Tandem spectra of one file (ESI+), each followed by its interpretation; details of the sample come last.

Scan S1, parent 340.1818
# >30%
110.0701 [C5H8N3+], 244.1317, 323.1453, 266.1263, 147.0753, 86.0972 [C5H12N+]
# 5-30%
227.1014, 155.0924, 105.0668, 245.1369, 249.0933, 120.0784, 288.1088, 305.1378, 244.1655, 116.0710 [C5H10NO2+], 84.0426, 320.1597
-> Ion C14H27N3NaO5+, likely [M+Na]+ of C14H27N3O5; structure open. Another ion of the same compound would help confirm this. Estimated probability 0.87. Observed at 0.6 min.

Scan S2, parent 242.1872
# >30%
242.1862 [precursor], 225.1603, 105.0692 [C8H9+], 122.0955 [C8H12N+]
# 5-30%
141.1022 [C7H13N2O+], 181.0971, 84.0799 [C5H10N+], 197.1649, 86.0955 [C5H12N+], 113.1063 [C6H13N2+], 226.1643, 152.1428 [C10H18N+], 112.0754 [C6H10NO+], 85.0392 [C3H5N2O+], 113.0340 [C4H5N2O2+]
# <5%
129.1025 [C6H13N2O+], 169.0994, 180.1376
-> Tentative composition C12H24N3O2+. Estimated probability 0.69. Observed at 0.5 min.
Candidates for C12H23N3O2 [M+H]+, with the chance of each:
  3-(4-aminobutyl)-6-(2-methylpropyl)piperazine-2,5-dione, CC(C)CC1NC(=O)C(CCCCN)NC1=O: 0.28
  3-(4-aminobutyl)-6-[(2S)-butan-2-yl]piperazine-2,5-dione, CCC(C)C1NC(=O)C(CCCCN)NC1=O (in silico): 0.07
  other: 0.65

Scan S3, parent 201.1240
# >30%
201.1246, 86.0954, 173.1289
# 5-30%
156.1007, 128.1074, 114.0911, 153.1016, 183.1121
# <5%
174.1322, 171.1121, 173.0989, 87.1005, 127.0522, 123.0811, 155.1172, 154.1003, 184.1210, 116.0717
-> Neutral losses: CH3NO to 156.1007. Low-mass fragments fit 86.0954 C5H12N+. Possible markers: 86.0954 (leucine or isoleucine immonium). No confident formula. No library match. Observed at 0.6 min.

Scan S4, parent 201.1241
# >30%
201.1232 [precursor], 173.1278 [C8H17N2O2+], 86.0947 [C5H12N+]
# 5-30%
183.1113 [C9H15N2O2+], 153.1039, 155.1183, 128.1071 [C7H14NO+], 114.0919
# <5%
141.0980, 174.1283, 156.1041, 171.1151, 157.1276, 85.0284 [C4H5O2+], 140.1251, 127.1237, 110.0991, 157.0945
-> Ion C9H17N2O3+, likely [M+H]+ of C9H16N2O3; structure open. Class: Carboxylic acids and derivatives. This scan alone may not settle the call. Estimated probability 0.89. Observed at 0.6 min.
Candidates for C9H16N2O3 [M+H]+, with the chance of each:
  CC(C)CC1N=C(O)C(CO)N=C1O: 0.30
  Cyclo-(Ile-Ser), CCC(C)C1NC(=O)C(CO)NC1=O: 0.24
  other: 0.46

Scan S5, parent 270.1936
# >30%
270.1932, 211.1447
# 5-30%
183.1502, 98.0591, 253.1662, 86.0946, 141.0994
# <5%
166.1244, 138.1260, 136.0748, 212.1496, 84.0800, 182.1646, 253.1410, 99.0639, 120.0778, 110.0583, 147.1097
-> Neutral losses: NH3 to 253.1662. Low-mass fragments fit 86.0946 C5H12N+, 84.0800 C5H10N+. No confident formula. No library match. Observed at 0.6 min.

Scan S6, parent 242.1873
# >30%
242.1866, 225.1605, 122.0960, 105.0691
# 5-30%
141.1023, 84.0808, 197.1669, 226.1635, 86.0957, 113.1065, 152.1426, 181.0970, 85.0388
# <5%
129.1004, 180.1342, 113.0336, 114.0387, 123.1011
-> Low-mass fragments fit 152.1426 C10H18N+, 141.1023 C7H13N2O+, 122.0960 C8H12N+, 113.1065 C6H13N2+, 105.0691 C8H9+, 86.0957 C5H12N+, 85.0388 C3H5N2O+, 84.0808 C5H10N+. Possible markers: 84.0808 (lysine or pipecolate immonium). No confident formula. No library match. Observed at 0.6 min.

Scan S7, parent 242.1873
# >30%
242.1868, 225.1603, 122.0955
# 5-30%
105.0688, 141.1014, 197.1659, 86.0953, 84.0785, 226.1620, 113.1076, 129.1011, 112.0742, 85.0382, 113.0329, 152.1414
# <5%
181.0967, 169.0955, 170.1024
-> Low-mass fragments fit 122.0955 C8H12N+, 113.1076 C6H13N2+, 86.0953 C5H12N+, 85.0382 C3H5N2O+, 84.0785 C5H10N+. No confident formula. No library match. Observed at 0.6 min.

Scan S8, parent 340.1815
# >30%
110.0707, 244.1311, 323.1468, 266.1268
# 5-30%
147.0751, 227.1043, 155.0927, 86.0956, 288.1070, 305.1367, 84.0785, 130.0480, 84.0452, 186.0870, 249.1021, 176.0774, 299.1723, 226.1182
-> The ion is C14H27N3NaO5+. Another ion of the same compound would help confirm this. Observed at 0.6 min.

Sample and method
Species: Enterococcus faecium
Instrument: maXis 4G
Medium: tryptic soy broth
Extract: solid-phase extraction, methanol eluate
Material: culture supernatant
Dataset: AMG Bloom Attack
MassIVE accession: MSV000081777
